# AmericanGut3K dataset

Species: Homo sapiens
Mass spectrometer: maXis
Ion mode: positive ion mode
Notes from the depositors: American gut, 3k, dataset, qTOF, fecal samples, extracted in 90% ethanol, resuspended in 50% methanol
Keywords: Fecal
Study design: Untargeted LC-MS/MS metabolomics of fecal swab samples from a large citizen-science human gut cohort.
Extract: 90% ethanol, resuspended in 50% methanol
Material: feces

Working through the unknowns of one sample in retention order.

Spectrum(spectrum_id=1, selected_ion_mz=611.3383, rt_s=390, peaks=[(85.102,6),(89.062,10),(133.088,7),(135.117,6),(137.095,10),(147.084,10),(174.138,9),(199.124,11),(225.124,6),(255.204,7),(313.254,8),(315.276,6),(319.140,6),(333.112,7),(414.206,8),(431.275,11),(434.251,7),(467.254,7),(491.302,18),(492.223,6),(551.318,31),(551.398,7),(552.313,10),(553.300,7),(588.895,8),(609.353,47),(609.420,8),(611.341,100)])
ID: Mass differences fit C2H4O2 to 551.318, C6H12O6 to 431.275. By mass alone: 135.117 C10H15+. No formula scored well. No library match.

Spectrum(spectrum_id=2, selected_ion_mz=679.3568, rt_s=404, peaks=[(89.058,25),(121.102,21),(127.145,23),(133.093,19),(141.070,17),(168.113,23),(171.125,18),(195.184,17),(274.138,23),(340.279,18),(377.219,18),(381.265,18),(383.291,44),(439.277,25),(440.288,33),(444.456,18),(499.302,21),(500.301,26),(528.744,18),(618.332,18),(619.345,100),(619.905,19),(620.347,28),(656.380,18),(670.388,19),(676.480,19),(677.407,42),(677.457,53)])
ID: By mass alone: 141.070 C11H9+. No formula scored well. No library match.

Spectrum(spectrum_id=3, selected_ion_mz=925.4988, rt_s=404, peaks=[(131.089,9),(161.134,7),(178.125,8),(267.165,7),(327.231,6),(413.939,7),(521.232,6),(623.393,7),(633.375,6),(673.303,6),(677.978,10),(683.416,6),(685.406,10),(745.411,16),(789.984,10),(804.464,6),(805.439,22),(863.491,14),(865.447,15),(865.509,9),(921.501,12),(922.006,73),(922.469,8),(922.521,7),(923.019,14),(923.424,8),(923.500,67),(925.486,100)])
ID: Ion formula probably C48H79O13P2+.

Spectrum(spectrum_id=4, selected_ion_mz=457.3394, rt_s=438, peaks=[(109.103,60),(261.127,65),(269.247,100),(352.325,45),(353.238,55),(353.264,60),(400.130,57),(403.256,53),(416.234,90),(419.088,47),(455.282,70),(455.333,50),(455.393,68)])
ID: Ion formula probably C24H51NaO4P+. This ion alone may not settle the call.

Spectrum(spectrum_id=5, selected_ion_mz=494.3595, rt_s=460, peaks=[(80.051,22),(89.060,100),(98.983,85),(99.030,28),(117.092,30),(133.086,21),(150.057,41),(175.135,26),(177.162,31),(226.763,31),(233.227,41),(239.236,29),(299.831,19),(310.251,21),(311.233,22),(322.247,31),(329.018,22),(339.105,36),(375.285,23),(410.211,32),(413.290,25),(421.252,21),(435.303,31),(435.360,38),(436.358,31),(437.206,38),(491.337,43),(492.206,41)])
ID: Ion formula probably C25H53NO6P+.

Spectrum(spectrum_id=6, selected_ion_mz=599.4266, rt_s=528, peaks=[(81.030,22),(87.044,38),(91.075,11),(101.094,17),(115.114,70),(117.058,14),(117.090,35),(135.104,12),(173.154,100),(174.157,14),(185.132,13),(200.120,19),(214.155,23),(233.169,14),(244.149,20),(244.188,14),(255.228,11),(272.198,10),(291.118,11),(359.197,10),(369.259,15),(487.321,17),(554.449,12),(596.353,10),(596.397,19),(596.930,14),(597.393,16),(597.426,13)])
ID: By mass alone: 173.154 C10H21O2+, 91.075 C4H11O2+, 87.044 C4H7O2+. No formula scored well. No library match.
